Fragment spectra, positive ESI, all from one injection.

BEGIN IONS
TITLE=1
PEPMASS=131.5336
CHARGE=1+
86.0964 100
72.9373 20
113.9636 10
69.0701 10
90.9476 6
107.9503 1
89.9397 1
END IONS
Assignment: Reads as inorganic or metal-containing ion. Confidence 0.80. Eluted at 31 s.

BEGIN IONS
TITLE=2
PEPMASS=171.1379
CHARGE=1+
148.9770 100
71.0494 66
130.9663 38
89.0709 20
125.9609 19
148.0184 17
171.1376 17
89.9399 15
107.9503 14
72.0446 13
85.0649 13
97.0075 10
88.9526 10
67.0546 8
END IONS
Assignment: Composition C10H19O2+; not identified further. Some main peaks are unassigned, so the spectrum may be mixed. Eluted at 219 s.

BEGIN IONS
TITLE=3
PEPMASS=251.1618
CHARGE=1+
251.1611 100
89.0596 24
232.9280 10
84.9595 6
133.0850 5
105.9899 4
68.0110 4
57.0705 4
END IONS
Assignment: Best ion formula, uncertain: C13H24NaO3+. Confidence 0.66. Eluted at 285 s.
Peaks:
- 57.0705: C4H9+
- 251.1611: precursor
Structure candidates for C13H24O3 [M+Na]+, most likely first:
- CC1CCC(C(C)C)C2(C1)OCC(CO)O2 (0.44)
- none of these (0.56)

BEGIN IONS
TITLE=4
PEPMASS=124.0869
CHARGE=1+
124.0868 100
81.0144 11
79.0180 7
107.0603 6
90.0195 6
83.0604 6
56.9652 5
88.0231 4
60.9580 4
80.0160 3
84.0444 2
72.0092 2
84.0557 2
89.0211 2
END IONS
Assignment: Composition C6H10N3+; not identified further. Eluted at 404 s.

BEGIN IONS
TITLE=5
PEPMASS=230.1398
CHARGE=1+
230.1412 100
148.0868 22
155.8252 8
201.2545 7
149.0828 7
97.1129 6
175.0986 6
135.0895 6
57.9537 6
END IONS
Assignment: Likely formula C12H15N5 ([M+H]+, ion C12H16N5+). This scan alone may not settle the call. Confidence 0.76. Eluted at 444 s.
Peaks:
- 148.0868: C8H10N3+
- 149.0828: C7H9N4+
- 175.0986: C9H11N4+
- 230.1412: precursor

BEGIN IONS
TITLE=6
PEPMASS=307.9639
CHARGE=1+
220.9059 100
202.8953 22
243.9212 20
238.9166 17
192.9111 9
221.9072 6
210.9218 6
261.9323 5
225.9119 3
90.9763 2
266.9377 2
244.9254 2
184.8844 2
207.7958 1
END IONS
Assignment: Reads as inorganic or metal-containing ion. Confidence 0.80. Eluted at 447 s.

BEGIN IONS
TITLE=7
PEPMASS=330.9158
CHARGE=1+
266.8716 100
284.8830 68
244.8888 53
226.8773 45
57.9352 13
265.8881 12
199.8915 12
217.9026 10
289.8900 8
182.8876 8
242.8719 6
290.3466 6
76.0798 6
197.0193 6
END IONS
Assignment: Reads as inorganic or metal-containing ion. Confidence 0.80. Eluted at 549 s.

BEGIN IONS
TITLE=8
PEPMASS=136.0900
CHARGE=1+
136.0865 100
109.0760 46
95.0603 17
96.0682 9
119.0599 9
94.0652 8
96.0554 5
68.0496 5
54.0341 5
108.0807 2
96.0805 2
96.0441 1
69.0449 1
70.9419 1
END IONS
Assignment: No confident match or formula. Eluted at 582 s.

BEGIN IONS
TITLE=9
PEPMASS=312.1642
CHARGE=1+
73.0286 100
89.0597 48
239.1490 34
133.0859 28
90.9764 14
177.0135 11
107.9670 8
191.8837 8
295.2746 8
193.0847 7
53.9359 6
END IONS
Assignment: Likely formula C12H22O8 ([M+NH4]+, ion C12H26NO8+). Class: Carboxylic acids and derivatives. Confidence 0.73. Eluted at 675 s.
Peaks:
- 73.0286: C3H5O2+
- 89.0597: C4H9O2+
- 133.0859: C6H13O3+
- 193.0847: C11H13O3+
- 239.1490: C10H23O6+
Structure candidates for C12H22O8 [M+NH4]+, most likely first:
- O=COCCOCCOCCOCCOCCOC=O (in silico) (0.18)
- none of these (0.82)

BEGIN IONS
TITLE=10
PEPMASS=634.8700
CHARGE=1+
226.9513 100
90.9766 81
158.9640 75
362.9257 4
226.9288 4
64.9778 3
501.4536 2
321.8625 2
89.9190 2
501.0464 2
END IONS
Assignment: Reads as inorganic or metal-containing ion. Confidence 0.80. Eluted at 705 s.

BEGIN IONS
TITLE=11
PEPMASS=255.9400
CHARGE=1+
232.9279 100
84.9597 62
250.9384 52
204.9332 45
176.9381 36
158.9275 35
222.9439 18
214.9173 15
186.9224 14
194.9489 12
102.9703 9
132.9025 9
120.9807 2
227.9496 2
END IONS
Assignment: Reads as inorganic or metal-containing ion. Confidence 0.80. Eluted at 716 s.

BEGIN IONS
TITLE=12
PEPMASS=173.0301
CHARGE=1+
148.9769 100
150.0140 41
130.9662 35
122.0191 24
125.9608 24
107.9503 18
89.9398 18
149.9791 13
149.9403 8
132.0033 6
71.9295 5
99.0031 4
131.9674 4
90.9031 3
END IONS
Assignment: Reads as inorganic or metal-containing ion. Confidence 0.80. Eluted at 719 s.

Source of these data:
Source given for the study: food fermentation metagenome
Mass spectrometer: Q Exactive
Preparation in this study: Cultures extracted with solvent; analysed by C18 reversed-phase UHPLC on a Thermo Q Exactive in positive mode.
Method: C18 RP-UHPLC positive, Q Exactive
Project: cheese cultures - Jan 2018
Keywords: cheese, bacteria, fungi, untargeted
